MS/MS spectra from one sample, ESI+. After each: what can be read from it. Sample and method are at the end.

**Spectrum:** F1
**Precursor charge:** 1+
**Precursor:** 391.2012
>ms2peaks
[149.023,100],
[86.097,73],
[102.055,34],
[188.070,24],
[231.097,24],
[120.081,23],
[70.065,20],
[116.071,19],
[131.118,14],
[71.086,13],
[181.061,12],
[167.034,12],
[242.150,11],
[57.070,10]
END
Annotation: Low-mass fragments fit 131.118 C6H15N2O+, 120.081 C8H10N+, 116.071 C5H10NO2+, 102.055 C4H8NO2+, 86.097 C5H12N+, 71.086 C5H11+, 70.065 C4H8N+, 57.070 C4H9+. Retention time: 127 s.

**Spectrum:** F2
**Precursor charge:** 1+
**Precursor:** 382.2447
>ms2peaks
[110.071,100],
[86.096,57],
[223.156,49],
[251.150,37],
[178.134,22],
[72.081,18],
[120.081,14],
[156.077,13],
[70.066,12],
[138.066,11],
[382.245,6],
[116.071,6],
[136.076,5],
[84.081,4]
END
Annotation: Tentatively CCC(C)C(NC(=O)C(Cc1cnc[nH]1)NC(=O)C(N)CC(C)C)C(=O)O or a related isomer (C18H31N5O4, [M+H]+). Likely class: Polypeptides. (p = 0.52). Retention time: 136 s.
Fragment ions: 382.245 C18H32N5O4+ precursor | 251.150 C12H19N4O2+ | 223.156 C11H19N4O+ | 178.134 C10H16N3+ | 156.077 C6H10N3O2+ | 138.066 C6H8N3O+ | 136.076 C8H10NO+ | 120.081 C8H10N+ | 116.071 C5H10NO2+ | 110.071 C5H8N3+ | 86.096 C5H12N+ | 84.081 C5H10N+ | 72.081 C4H10N+ | 70.066 C4H8N+

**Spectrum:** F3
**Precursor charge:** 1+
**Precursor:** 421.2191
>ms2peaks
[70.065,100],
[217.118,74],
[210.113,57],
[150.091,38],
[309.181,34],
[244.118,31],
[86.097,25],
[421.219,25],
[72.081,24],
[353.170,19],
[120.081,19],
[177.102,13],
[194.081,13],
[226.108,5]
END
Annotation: Tentative composition C18H33N2O9+. This scan alone may not settle the call. (p = 0.75). Retention time: 139 s.
Fragment ions: 421.219 C18H33N2O9+ precursor | 353.170 C17H25N2O6+ (loss of CH8O3) | 309.181 C16H25N2O4+ | 244.118 C11H18NO5+ | 226.108 C11H16NO4+ | 217.118 C9H17N2O4+ | 210.113 C11H16NO3+ | 194.081 C10H12NO3+ | 177.102 C10H13N2O+ | 150.091 C9H12NO+ | 120.081 C8H10N+ | 86.097 C5H12N+ | 72.081 C4H10N+ | 70.065 C4H8N+

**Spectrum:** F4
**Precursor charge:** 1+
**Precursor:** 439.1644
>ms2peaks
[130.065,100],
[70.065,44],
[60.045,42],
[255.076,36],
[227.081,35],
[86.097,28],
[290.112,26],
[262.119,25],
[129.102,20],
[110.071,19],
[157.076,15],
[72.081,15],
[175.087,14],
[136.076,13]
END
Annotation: Ion C19H27N4O6S+, likely [M+H]+ of C19H26N4O6S; structure open. Likely class: Carboxylic acids and derivatives. (p = 0.88). Retention time: 150 s.
Possible structures for C19H26N4O6S [M+H]+ (probability): CSCCC(NC(=O)C(CC1(O)C=Nc2ccccc21)NC(=O)C(N)CO)C(=O)O (in silico) (12%) | other (88%)
Fragment ions: 262.119 C13H16N3O3+ | 175.087 C10H11N2O+ | 157.076 C10H9N2+ | 136.076 C8H10NO+ | 130.065 C9H8N+ | 129.102 C6H13N2O+ | 110.071 C5H8N3+ | 86.097 C5H12N+ | 72.081 C4H10N+ | 70.065 C4H8N+ | 60.045 C2H6NO+

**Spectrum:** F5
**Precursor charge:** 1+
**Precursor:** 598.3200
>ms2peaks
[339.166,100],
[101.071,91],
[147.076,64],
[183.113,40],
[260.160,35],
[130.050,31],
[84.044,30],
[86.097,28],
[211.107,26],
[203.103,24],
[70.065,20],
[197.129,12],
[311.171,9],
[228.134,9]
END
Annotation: Ion C26H44N7O9+, likely [M+H]+ of C26H43N7O9; structure open. (p = 0.81). Retention time: 158 s.
Possible structures for C26H43N7O9 [M+H]+ (probability): CC(C)CC(NC(=O)C(CCC(N)=O)NC(=O)C(NC(=O)C1CCC(=O)N1)C(C)C)C(=O)NC(CCC(N)=O)C(=O)O (in silico) (10%) | other (90%)
Fragment ions: 339.166 C15H23N4O5+ | 260.160 C11H22N3O4+ | 228.134 C10H18N3O3+ | 211.107 C10H15N2O3+ | 197.129 C10H17N2O2+ | 183.113 C9H15N2O2+ | 147.076 C5H11N2O3+ | 130.050 C5H8NO3+ | 101.071 C4H9N2O+ | 86.097 C5H12N+ | 84.044 C4H6NO+ | 70.065 C4H8N+

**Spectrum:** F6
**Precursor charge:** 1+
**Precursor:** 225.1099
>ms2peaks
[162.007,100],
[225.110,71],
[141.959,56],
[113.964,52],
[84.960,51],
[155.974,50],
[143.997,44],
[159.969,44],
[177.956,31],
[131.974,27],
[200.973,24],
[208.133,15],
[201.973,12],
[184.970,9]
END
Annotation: Unassigned. Retention time: 182 s.

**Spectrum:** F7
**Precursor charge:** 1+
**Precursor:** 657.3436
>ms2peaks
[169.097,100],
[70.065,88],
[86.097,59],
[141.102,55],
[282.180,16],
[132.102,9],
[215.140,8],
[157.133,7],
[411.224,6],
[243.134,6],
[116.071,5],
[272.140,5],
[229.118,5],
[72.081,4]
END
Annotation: Low-mass fragments fit 169.097 C8H13N2O2+, 141.102 C7H13N2O+, 132.102 C6H14NO2+, 86.097 C5H12N+, 70.065 C4H8N+. Retention time: 184 s.

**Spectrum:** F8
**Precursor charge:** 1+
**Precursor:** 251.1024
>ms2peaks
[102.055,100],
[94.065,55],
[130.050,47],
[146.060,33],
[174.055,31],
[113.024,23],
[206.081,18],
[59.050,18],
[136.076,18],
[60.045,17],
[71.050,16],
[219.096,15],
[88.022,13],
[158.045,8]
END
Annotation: Tentatively methyl 4-(2-aminophenyl)-2-formamido-4-oxobutanoate, COC(=O)C(CC(=O)c1ccccc1N)NC=O or a related isomer (C12H14N2O4, [M+H]+). Likely class: Carboxylic acids and derivatives. (p = 0.51). Retention time: 185 s.
Possible structures for C12H14N2O4 [M+H]+ (probability): methyl 4-(2-aminophenyl)-2-formamido-4-oxobutanoate, COC(=O)C(CC(=O)c1ccccc1N)NC=O (34%) | other (66%)
Fragment ions: 206.081 C11H12NO3+ (loss of CH3NO) | 174.055 C10H8NO2+ (loss of C2H7NO2) | 158.045 C6H8NO4+ (loss of C6H7N) | 146.060 C9H8NO+ | 136.076 C8H10NO+ | 130.050 C5H8NO3+ | 113.024 C5H5O3+ | 102.055 C4H8NO2+ | 94.065 C6H8N+ | 71.050 C4H7O+ | 60.045 C2H6NO+ | 59.050 C3H7O+

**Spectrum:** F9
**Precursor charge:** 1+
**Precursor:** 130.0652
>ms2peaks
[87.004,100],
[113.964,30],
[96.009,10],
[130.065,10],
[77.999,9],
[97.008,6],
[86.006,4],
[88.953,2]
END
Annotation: Composition C9H8N+; not identified further. Possibly formed in the source. Some main peaks are unassigned, so the spectrum may be mixed. Retention time: 190 s.

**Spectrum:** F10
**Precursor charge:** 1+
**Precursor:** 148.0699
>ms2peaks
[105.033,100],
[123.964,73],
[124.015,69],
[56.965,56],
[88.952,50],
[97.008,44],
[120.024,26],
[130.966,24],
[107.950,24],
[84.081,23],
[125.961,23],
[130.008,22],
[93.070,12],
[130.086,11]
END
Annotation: Unknown. Retention time: 201 s.

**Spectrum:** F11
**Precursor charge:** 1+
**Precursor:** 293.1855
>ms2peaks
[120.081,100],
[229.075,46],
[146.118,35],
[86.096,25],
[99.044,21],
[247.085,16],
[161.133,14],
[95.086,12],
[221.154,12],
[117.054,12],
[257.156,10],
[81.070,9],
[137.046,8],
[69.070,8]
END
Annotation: Ion C16H25N2O3+, likely [M+H]+ of C16H24N2O3; structure open. Likely class: Carboxylic acids and derivatives. (p = 0.79). Retention time: 204 s.
Possible structures for C16H24N2O3 [M+H]+ (probability): COC(=O)C(CC(C)C)NC(=O)C(N)Cc1ccccc1 (40%) | COC(=O)C(Cc1ccccc1)NC(=O)C(N)CC(C)C (11%) | other (49%)
Fragment ions: 221.154 C14H21O2+ (loss of C2H4N2O) | 161.133 C12H17+ | 146.118 C7H16NO2+ | 120.081 C8H10N+ | 117.054 C5H9O3+ | 99.044 C5H7O2+ | 95.086 C7H11+ | 86.096 C5H12N+ | 81.070 C6H9+ | 69.070 C5H9+

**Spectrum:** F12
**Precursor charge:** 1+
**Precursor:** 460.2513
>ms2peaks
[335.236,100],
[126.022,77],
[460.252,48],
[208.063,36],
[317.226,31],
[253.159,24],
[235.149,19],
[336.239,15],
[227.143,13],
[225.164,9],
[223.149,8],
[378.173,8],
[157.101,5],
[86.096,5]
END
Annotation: Tentative composition C26H38NO4S+. (p = 0.52). Retention time: 215 s.
Possible structures for C26H41NO6S [M+H-2H2O]+ (probability): CC(CCC(=O)NCCS(=O)(=O)O)C1CCC2C3C(=O)CC4CC(O)CCC4(C)C3C=CC12C (in silico) (12%) | other (88%)
Fragment ions: 460.252 C26H38NO4S+ precursor | 378.173 C20H28NO4S+ (loss of C6H10) | 335.236 C24H31O+ | 317.226 C24H29+ | 253.159 C18H21O+ | 235.149 C18H19+ | 227.143 C16H19O+ | 225.164 C17H21+ | 223.149 C17H19+ | 208.063 C7H14NO4S+ | 157.101 C12H13+ | 126.022 C2H8NO3S+ | 86.096 C5H12N+

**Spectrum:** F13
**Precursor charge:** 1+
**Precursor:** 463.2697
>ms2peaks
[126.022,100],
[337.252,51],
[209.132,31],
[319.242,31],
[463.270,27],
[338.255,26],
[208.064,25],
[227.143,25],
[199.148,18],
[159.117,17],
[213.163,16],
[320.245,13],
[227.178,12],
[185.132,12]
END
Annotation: Composition C26H39O7+; not identified further. Possibly formed in the source. (p = 0.91). Retention time: 221 s.
Fragment ions: 463.270 C26H39O7+ precursor | 337.252 C24H33O+ | 319.242 C24H31+ | 227.178 C17H23+ | 227.143 C16H19O+ | 213.163 C16H21+ | 209.132 C16H17+ | 199.148 C15H19+ | 185.132 C14H17+ | 159.117 C12H15+

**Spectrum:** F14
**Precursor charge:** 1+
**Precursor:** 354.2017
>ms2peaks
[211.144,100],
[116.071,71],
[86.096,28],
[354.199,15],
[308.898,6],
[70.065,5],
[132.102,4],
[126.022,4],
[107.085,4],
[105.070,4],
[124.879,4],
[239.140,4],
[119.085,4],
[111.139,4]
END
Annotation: Candidate ion formulas, none certain: C17H28N3O5+ (78% of fragment height). If right, neutral C17H27N3O5, [M+H]+. If C17H28N3O5+: fragments: 211.144 C11H19N2O2+, 132.102 C6H14NO2+, 116.071 C5H10NO2+, 107.085 C8H11+, 86.096 C5H12N+, 70.065 C4H8N+. Retention time: 232 s.

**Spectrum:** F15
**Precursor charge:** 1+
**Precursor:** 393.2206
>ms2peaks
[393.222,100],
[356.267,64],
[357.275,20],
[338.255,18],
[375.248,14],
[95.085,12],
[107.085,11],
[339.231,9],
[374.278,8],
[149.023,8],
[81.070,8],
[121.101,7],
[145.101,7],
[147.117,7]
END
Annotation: Low-mass fragments fit 147.117 C11H15+, 145.101 C11H13+, 121.101 C9H13+, 107.085 C8H11+, 95.085 C7H11+, 81.070 C6H9+. Retention time: 257 s.

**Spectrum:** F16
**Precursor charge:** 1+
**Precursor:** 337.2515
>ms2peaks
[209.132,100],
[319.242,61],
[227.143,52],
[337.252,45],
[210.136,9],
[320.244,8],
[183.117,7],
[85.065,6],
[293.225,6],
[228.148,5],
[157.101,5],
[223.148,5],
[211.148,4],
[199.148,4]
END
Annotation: Tentative composition C24H33O+. (p = 0.84). Retention time: 296 s.
Fragment ions: 337.252 C24H33O+ precursor | 319.242 C24H31+ (loss of H2O) | 227.143 C16H19O+ | 223.148 C17H19+ | 211.148 C16H19+ | 209.132 C16H17+ | 199.148 C15H19+ | 183.117 C14H15+ | 157.101 C12H13+ | 85.065 C5H9O+

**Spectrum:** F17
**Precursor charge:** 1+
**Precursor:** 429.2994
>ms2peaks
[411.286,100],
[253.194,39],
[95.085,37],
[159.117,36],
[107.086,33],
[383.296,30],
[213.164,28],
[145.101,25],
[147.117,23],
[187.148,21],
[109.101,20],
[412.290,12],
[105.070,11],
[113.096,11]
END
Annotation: Composition C27H41O4+; not identified further. (p = 1.00). Retention time: 316 s.
Fragment ions: 383.296 C26H39O2+ (loss of CH2O2) | 253.194 C19H25+ | 213.164 C16H21+ | 187.148 C14H19+ | 159.117 C12H15+ | 147.117 C11H15+ | 145.101 C11H13+ | 113.096 C7H13O+ | 109.101 C8H13+ | 107.086 C8H11+ | 105.070 C8H9+ | 95.085 C7H11+

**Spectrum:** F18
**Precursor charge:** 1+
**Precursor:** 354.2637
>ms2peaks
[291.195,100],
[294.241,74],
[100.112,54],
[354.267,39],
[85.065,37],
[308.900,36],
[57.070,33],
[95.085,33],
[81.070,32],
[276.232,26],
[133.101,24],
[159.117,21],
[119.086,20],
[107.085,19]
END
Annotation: Composition C20H36NO4+; not identified further. This scan alone may not settle the call. (p = 0.91). Retention time: 330 s.
Fragment ions: 354.267 C20H36NO4+ precursor | 291.195 C18H27O3+ (loss of C2H9NO) | 276.232 C18H30NO+ (loss of C2H6O3) | 159.117 C12H15+ | 133.101 C10H13+ | 119.086 C9H11+ | 107.085 C8H11+ | 100.112 C6H14N+ | 95.085 C7H11+ | 85.065 C5H9O+ | 81.070 C6H9+ | 57.070 C4H9+

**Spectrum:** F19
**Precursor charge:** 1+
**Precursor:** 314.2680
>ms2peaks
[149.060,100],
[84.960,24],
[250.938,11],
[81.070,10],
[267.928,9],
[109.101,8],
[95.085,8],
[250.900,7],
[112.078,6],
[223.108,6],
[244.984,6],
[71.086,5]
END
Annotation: Tentative composition C18H36NO3+. Retention time: 368 s.

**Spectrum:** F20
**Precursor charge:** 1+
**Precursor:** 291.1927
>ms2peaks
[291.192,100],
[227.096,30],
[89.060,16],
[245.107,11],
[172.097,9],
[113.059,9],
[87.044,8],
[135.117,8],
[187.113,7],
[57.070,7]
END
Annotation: Composition C16H28NaO3+; not identified further. Another ion of the same compound would help confirm this. Retention time: 377 s.

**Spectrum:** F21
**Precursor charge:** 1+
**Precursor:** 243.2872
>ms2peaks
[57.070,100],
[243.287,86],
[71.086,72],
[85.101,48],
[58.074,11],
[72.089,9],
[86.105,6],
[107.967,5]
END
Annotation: Composition C16H36N+; not identified further. Likely class: Organonitrogen compounds. What was isolated is the M+1 isotope of that ion. (p = 0.96). Retention time: 384 s.

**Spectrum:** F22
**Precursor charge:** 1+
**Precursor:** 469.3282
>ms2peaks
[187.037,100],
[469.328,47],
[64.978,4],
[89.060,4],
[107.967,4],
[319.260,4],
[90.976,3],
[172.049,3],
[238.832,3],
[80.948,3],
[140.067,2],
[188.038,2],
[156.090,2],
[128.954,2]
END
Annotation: Candidate ion formulas, none certain: C28H46NaO4+ (56% of fragment height). Retention time: 486 s.

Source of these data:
Species: Mus musculus
Instrument: Q Exactive
Preparation in this study: Mouse feces extracts analysed by C18 reversed-phase UHPLC on a Thermo Q Exactive, positive polarity LC-MS/MS.
Medium: high-fat diet
Material: feces
Project: SEED - Fpr1
Repository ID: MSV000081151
